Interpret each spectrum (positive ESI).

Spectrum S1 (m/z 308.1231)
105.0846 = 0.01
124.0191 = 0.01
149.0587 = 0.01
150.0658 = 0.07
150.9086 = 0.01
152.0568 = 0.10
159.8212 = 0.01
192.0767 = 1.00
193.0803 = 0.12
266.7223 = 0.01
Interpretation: Tentative formulas, best first: C14H18N3O5+ (54% of fragment height). RT 1.5 min.

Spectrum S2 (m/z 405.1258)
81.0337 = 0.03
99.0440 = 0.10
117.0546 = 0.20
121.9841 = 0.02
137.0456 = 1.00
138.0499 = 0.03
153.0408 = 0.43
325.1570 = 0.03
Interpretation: Low-mass fragments fit 137.0456 C5H5N4O+, 117.0546 C5H9O3+, 99.0440 C5H7O2+. Tentative formulas, best first: C15H17N8O6+ (90% of fragment height). RT 1.7 min.

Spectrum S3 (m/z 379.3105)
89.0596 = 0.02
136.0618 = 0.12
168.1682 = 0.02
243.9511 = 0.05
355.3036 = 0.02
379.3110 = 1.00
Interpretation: Low-mass fragments fit 136.0618 C5H6N5+, 89.0596 C4H9O2+. Often a marker: 136.0618 (protonated adenine); isomers are possible. RT 2.8 min.

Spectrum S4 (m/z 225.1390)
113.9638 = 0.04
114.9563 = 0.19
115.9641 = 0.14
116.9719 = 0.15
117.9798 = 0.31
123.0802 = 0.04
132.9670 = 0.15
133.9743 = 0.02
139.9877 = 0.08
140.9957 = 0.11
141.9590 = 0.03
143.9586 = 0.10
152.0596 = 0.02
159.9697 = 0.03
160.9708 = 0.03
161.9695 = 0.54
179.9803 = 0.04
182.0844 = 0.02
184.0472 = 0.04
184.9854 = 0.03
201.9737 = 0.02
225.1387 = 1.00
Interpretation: Reads as inorganic or metal-containing ion. Estimated probability 0.80. RT 3.0 min.

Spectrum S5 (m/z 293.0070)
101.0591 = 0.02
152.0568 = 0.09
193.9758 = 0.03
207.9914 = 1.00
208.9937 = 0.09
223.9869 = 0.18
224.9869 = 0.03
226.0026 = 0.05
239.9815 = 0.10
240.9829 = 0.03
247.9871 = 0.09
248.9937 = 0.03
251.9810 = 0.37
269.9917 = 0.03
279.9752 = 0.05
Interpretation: Tentative formulas, best first: C8H9N2O8S+ (48% of fragment height). RT 3.2 min.

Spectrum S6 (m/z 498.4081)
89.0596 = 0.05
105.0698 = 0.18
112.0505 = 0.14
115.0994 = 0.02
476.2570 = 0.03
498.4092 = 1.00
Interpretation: Low-mass fragments fit 112.0505 C4H6N3O+, 105.0698 C8H9+, 89.0596 C4H9O2+. Often a marker: 89.0596 (polyethylene glycol unit); isomers are possible. RT 3.2 min.

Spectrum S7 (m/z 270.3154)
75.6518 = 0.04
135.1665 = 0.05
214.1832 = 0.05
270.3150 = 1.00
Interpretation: Tentative composition C18H40N+. A better scan would help confirm this. RT 3.2 min.

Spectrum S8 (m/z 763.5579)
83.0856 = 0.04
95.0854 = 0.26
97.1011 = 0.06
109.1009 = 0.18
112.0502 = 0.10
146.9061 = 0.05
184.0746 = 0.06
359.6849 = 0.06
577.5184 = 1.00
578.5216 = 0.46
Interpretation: Low-mass fragments fit 112.0502 C4H6N3O+, 109.1009 C8H13+, 97.1011 C7H13+, 95.0854 C7H11+. RT 3.3 min.

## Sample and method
Organism: Homo sapiens
Acquired on: Q Exactive
Material: sputum
Clinical group: cystic fibrosis
Extract: methanol, then water/methanol 4:1
Method: HILIC positive DDA Q Exactive
Treatment: tobramycin
Data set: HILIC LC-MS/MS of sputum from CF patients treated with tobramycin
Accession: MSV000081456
